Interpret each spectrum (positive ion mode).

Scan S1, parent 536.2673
[148.005]=100 = C2H7NNaO3S+ | [413.265]=54 = C24H38NaO4+ | [502.264]=38 | [484.249]=38 | [462.270]=32 | [520.266]=30 | [337.253]=27 | [395.254]=26 = C24H36NaO3+ | [463.269]=24 = C26H39O7+ loss of H4NNaS | [503.255]=15 | [485.257]=15 = C25H41O7S+ loss of CH2NNa | [319.247]=12 = C17H35O5+ | [377.238]=12 = C22H35NO2S+• | [227.142]=9 = C16H19O+ | [228.148]=9 | [359.234]=9 | [208.061]=9 = C10H10NO4+ | [355.273]=7 | [338.264]=6 | [396.251]=6 = C23H35NNaO3+ | [227.180]=6 = C17H23+ | [464.268]=5 = C22H42NO7S+ loss of C4HNa | [213.164]=5 = C16H21+ | [199.148]=5 = C15H19+ | [480.269]=5 | [414.272]=5 | [254.198]=5 | [126.020]=4
[M+Na]+ of C26H43NO7S; a weak lead is CC(CCC(=O)NCCS(=O)(=O)O)C1CCC2C3C(O)CC4CC(O)CCC4(C)C3CC(=O)C12C or something close to it. (p = 0.57). It comes off at 4.2 min.

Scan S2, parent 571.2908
[491.333]=100 = C27H48NaO6+ loss of SO3 | [492.339]=36 | [473.319]=18 | [474.323]=6 | [493.337]=4 | [173.132]=4 = C13H17+ | [327.006]=4 | [378.142]=4
Ion C27H48NaO9S+, likely [M+Na]+ of C27H48O9S; structure open. Class: Steroids and steroid derivatives. This scan alone may not settle the call. (p = 0.90). It comes off at 4.4 min.
Chance of each structure for C27H48O9S [M+Na]+: 5beta-scymnol sulfate, CC(CCC(O)C(CO)COS(=O)(=O)O)C1CCC2C3C(O)CC4CC(O)CCC4(C)C3CC(O)C12C (0.12) | other (0.88)

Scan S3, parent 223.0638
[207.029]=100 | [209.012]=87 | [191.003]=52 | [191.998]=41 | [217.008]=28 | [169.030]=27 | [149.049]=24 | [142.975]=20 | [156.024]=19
Reads as metal adduct ion. (p = 0.67). It comes off at 4.6 min.

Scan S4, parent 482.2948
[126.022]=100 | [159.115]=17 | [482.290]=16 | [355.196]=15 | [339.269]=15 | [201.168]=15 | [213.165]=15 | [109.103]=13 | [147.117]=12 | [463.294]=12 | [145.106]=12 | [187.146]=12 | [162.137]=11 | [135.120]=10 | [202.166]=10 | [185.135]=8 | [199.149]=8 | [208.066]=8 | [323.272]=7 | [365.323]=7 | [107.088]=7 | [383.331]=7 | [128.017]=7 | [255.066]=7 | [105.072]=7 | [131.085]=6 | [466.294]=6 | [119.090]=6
Low-mass fragments fit 147.117 C11H15+, 131.085 C10H11+. No confident formula. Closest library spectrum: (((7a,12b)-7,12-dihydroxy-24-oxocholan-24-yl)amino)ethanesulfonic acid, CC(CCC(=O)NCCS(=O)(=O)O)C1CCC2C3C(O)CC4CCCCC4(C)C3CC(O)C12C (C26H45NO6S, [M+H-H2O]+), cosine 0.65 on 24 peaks; too weak to name it. It comes off at 5.2 min.

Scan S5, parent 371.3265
[268.263]=100 = C17H34NO+ | [269.264]=17 | [243.940]=10 | [136.128]=6 | [217.053]=5 | [240.130]=5 | [270.978]=5 | [220.897]=4 | [244.063]=4
Ion formula probably C21H43N2O3+. (p = 0.81). It comes off at 5.3 min.

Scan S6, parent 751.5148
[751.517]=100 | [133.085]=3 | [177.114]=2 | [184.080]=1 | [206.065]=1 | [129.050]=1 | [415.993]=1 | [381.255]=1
Ion formula probably C37H76NaO13+. Another ion of the same compound would help confirm this. It comes off at 6.7 min.

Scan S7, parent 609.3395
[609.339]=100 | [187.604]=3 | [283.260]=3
Ion formula probably C34H50NaO8+. This scan alone may not settle the call. It comes off at 7.5 min.

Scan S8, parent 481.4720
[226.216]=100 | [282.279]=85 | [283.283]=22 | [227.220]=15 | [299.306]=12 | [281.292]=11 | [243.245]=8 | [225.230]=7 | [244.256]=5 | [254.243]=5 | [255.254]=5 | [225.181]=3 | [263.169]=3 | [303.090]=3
Candidate ion formulas, none certain: C30H61N2O2+ 0.35. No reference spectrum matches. It comes off at 8.7 min.

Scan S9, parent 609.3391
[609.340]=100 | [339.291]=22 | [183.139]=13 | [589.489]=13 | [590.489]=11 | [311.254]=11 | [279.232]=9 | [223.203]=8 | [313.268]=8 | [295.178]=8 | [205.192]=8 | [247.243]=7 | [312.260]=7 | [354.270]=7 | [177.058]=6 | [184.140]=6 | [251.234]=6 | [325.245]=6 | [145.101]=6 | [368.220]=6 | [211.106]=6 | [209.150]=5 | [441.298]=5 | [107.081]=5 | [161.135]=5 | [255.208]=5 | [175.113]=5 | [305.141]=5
Low-mass fragments fit 145.101 C11H13+, 107.081 C3H11N2O2+. No confident formula. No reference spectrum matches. It comes off at 8.9 min.

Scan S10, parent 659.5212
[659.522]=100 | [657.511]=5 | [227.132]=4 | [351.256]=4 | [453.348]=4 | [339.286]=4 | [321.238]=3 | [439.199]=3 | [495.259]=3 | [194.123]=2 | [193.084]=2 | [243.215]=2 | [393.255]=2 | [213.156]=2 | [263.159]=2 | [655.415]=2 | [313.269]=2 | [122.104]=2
Ion formula probably C39H72NaO6+. This scan alone may not settle the call. It comes off at 9.2 min.

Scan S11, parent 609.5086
[313.271]=100 | [183.138]=81 = C11H19O2+ | [251.238]=60 = C17H31O+ | [591.493]=36 | [353.267]=35 = C21H37O4+ | [279.232]=35 = C18H31O2+ | [169.159]=34 = C11H21O+ | [314.280]=30 | [233.228]=20 | [153.126]=17 = C10H17O+ | [141.127]=17 = C9H17O+ | [592.502]=17 | [135.117]=15 = C10H15+ | [239.239]=15 | [109.103]=13 | [308.297]=13 | [282.277]=11 | [311.315]=11 | [184.141]=10 | [243.207]=10 | [593.510]=9 | [175.148]=9 = C13H19+ | [315.283]=9 | [191.175]=8 | [181.165]=8 | [325.318]=7 | [309.289]=7 | [210.131]=7
Ion formula probably C37H69O6+. Another ion of the same compound would help confirm this. (p = 0.72). It comes off at 9.2 min.

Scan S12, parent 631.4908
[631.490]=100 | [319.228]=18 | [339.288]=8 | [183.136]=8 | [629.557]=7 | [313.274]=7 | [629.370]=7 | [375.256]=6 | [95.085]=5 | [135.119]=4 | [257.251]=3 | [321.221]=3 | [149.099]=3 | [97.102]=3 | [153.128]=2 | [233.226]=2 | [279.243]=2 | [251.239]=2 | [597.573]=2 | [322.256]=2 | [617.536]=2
Ion formula probably C37H68NaO6+. It comes off at 9.2 min.

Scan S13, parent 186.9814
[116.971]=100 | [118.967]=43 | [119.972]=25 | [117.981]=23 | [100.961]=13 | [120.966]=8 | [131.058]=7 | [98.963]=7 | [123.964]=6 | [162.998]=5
Reads as inorganic or metal-containing ion. (p = 0.80). It comes off at 11.5 min.

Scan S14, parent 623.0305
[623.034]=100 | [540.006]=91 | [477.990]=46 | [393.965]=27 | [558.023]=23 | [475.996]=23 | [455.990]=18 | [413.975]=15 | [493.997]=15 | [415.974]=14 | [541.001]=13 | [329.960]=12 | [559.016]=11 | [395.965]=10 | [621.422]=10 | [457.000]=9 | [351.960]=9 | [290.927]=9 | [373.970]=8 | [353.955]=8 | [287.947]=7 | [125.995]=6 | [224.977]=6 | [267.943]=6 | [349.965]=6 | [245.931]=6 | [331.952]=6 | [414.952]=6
Mass differences fit CH2O2 + H2O to 559.016. No confident formula. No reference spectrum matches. It comes off at 11.8 min.

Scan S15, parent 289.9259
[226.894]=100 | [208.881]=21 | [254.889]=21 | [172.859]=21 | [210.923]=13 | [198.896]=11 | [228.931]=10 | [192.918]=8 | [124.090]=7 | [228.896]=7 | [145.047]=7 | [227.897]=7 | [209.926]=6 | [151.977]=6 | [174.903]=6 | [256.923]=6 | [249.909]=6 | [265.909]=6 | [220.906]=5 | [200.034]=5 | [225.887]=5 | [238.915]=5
Reads as inorganic or metal-containing ion. (p = 0.65). It comes off at 12.7 min.

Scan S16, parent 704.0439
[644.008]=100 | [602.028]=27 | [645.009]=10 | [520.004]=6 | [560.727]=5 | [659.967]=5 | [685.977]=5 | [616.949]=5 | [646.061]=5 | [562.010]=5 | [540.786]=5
No confident formula. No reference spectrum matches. It comes off at 13.8 min.

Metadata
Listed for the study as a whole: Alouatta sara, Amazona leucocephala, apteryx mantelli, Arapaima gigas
Mass spectrometer: maXis
Material: gall bladder
Method: positive ESI, C18, maXis qTOF
Order: gymnophiona
Extract: methanol (100%)
Dataset: BileAcid - AnimalExtracts 88 positive
Keywords: bile acid, animal extract
